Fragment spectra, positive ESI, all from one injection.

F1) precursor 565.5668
strong (>30%): 281.2957 [C18H37N2+] 282.2795 [C18H36NO+] 299.3062 [C18H39N2O+] 309.3267 [C20H41N2+] 310.3108 [C20H40NO+]
medium (5-30%): 327.3372 [C20H43N2O+] 565.5662 [C36H73N2O2+ (precursor)]
What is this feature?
Likely N-[2-(hexadecanoylamino)ethyl]octadecanamide, CCCCCCCCCCCCCCCCCC(=O)NCCNC(=O)CCCCCCCCCCCCCCC or a close isomer (C36H72N2O2, [M+H]+). Class: Fatty Acyls. tR 11.8 min.
Chance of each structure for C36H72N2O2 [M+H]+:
- 0.73 N-[2-(hexadecanoylamino)ethyl]octadecanamide, CCCCCCCCCCCCCCCCCC(=O)NCCNC(=O)CCCCCCCCCCCCCCC
- 0.27 something else

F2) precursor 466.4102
strong (>30%): 89.0594 133.0856 239.1491 [C10H23O6+]
medium (5-30%): 87.0436 [C4H7O2+] 103.0388 [C4H7O3+] 131.0699 [C6H11O3+] 177.1126 195.1217 [C8H19O5+] 211.2057 [C14H27O+]
weak (<5%): 85.1012 90.0626 103.0755 [C5H11O2+] 151.0964 [C6H15O4+] 207.1222 [C9H19O5+] 253.1288 283.1751
What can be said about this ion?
[M+NH4]+ of C25H52O6; a weak lead is CCCCCCCCCCCCCCCOCCOCCOCCOCCOCCO or something close to it. tR 11.7 min.
Chance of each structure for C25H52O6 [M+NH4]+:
- 0.52 CCCCCCCCCCCCCCCOCCOCCOCCOCCOCCO
- 0.48 something else

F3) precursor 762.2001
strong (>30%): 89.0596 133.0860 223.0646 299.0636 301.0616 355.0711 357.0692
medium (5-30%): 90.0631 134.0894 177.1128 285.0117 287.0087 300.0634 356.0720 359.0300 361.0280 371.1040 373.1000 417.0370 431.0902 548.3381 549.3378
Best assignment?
Reads as siloxane background ion. This scan alone may not settle the call. tR 11.7 min.

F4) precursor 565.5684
strong (>30%): 281.2953 [C18H37N2+] 282.2791 [C18H36NO+] 299.3058 [C18H39N2O+] 309.3263 [C20H41N2+] 310.3102 [C20H40NO+] 327.3366 [C20H43N2O+]
medium (5-30%): 565.5628 [C36H73N2O2+ (precursor)]
Best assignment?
Likely N-[2-(hexadecanoylamino)ethyl]octadecanamide, CCCCCCCCCCCCCCCCCC(=O)NCCNC(=O)CCCCCCCCCCCCCCC or a close isomer (C36H72N2O2, [M+H]+). Class: Fatty Acyls. tR 11.7 min.
Chance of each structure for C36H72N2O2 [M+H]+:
- 0.73 N-[2-(hexadecanoylamino)ethyl]octadecanamide, CCCCCCCCCCCCCCCCCC(=O)NCCNC(=O)CCCCCCCCCCCCCCC
- 0.27 something else

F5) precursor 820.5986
strong (>30%): 89.0601 [C4H9O2+] 133.0867
medium (5-30%): 175.0974 [C8H15O4+] 177.1136 549.4905 635.3909 752.5267 820.6046 [C40H86NO15+ (precursor)]
weak (<5%): 131.0705 221.1400 265.1672 707.0225
Annotation?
Best ion formula, uncertain: C40H86NO15+. This spectrum alone may not be enough to confirm it. tR 11.7 min.
Chance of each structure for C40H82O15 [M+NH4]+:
- 0.30 CCCCCCCCCCCCOCCOCCOCCOCCOCCOCCOCCOCCOCCOCCOCCOCCOCCOCCO
- 0.70 something else

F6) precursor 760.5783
strong (>30%): 89.0596 [C4H9O2+] 133.0859 547.3325 [C24H51O13+]
medium (5-30%): 87.0439 [C4H7O2+] 131.0703 [C6H11O3+] 177.1123 [C8H17O4+] 221.1387 [C10H21O5+] 760.5774 [C38H82NO13+ (precursor)]
weak (<5%): 175.0965 [C8H15O4+] 283.1760 309.1912 355.0703 503.3065
Best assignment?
Ion C38H82NO13+, likely [M+NH4]+ of C38H78O13; structure open. Class: Organooxygen compounds. tR 11.7 min.
Chance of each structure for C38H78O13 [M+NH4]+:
- 0.36 CCCCCCCCCCCCCCOCCOCCOCCOCCOCCOCCOCCOCCOCCOCCOCCOCCO
- 0.03 CCCCCCCCCCCCC(C)OCCOCCOCCOCCOCCOCCOCCOCCOCCOCCOCCOCCO (in silico)
- 0.61 something else

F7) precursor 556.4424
strong (>30%): 89.0595 [C4H9O2+] 133.0857 371.2272 [C16H35O9+]
medium (5-30%): 177.1120 [C8H17O4+]
weak (<5%): 87.0439 [C4H7O2+] 221.1383 283.1751 327.2010 [C14H31O8+]
What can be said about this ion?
Likely Octaethylene glycol monododecyl ether, CCCCCCCCCCCCOCCOCCOCCOCCOCCOCCOCCOCCO or a close isomer (C28H58O9, [M+NH4]+). tR 11.7 min.
Chance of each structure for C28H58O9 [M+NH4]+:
- 0.71 Octaethylene glycol monododecyl ether, CCCCCCCCCCCCOCCOCCOCCOCCOCCOCCOCCOCCO
- 0.29 something else

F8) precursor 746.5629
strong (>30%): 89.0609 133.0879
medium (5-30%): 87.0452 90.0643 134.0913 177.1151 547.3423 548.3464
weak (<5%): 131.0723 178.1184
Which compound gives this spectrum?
Best ion formula, uncertain: C37H80NO13+. tR 11.7 min.

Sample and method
Species: Burkholderia
Mass spectrometer: Orbitrap ID-X
Study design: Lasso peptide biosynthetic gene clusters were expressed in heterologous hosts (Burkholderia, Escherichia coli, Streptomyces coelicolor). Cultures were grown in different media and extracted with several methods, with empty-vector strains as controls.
Extract: methanol pellet extraction
Method: Orbitrap ID-X LC-MS/MS
Study: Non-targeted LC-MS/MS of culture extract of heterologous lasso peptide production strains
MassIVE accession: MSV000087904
